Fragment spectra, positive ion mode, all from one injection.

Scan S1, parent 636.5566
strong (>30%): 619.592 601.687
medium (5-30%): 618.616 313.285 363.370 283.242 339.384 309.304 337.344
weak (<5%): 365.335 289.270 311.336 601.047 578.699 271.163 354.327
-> Ion formula C39H74NO5+; adduct and structure open. A better scan would help confirm this. Much of the strong signal is not assigned to this ion. Retention 3612 s.

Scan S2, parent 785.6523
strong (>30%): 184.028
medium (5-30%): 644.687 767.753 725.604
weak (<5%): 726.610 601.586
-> A weak lead: SM 40:2;O2, C45H89N2O6P, [M+H]+. A better scan would help confirm this. Confidence 0.68. Retention 3613 s.
Peak formulas, by exact mass: 184.028 C8H9O3P+•

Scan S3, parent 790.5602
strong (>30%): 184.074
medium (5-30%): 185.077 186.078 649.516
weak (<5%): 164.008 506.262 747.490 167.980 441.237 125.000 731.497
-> A weak lead: PS 36:1, C42H80NO10P, [M+H]+. The call may need more than this one scan. Confidence 0.58. Retention 3614 s.
Peak formulas, by exact mass: 649.516 C36H74O7P+ (C6H7NO3 lost); 184.074 C5H15NO4P+

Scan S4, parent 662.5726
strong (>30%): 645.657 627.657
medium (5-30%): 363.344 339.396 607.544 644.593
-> Reads as inorganic or metal-containing ion. A better scan would help confirm this. Confidence 0.78. Retention 3630 s.

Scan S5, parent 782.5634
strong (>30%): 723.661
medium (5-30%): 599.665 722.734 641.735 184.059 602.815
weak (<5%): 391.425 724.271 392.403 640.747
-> Ion formula C42H82NNaO8P+; adduct and structure open. A better scan would help confirm this. Much of the strong signal is not assigned to this ion. Retention 3631 s.

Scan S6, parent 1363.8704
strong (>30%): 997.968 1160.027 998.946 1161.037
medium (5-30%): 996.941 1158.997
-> Tentative composition C68H126N2NaO23+. The selected precursor is its M+2 isotope peak. Retention 3647 s.

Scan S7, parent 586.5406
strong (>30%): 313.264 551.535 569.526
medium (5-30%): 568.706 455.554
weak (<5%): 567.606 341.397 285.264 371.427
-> Tentative composition C35H72NO5+. Much of the strong signal is not assigned to this ion. Retention 3656 s.

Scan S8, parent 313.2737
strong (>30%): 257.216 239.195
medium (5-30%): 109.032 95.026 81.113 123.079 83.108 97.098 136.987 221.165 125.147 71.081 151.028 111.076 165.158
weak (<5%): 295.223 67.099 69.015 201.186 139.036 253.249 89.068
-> Tentative composition C19H37O3+. A better scan would help confirm this. Much of the strong signal is not assigned to this ion. Retention 3658 s.

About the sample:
Species: Homo sapiens
Acquired on: LTQ Orbitrap Velos
Study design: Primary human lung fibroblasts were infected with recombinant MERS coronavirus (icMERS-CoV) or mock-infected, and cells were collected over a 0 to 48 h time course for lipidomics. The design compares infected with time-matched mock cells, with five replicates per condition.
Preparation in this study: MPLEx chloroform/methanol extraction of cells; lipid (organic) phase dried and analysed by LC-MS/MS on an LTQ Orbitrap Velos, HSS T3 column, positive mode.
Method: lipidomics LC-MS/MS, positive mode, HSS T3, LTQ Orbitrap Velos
Time: 12 h
Treatment: mock infection (no virus)
Material: primary lung fibroblasts
Dataset: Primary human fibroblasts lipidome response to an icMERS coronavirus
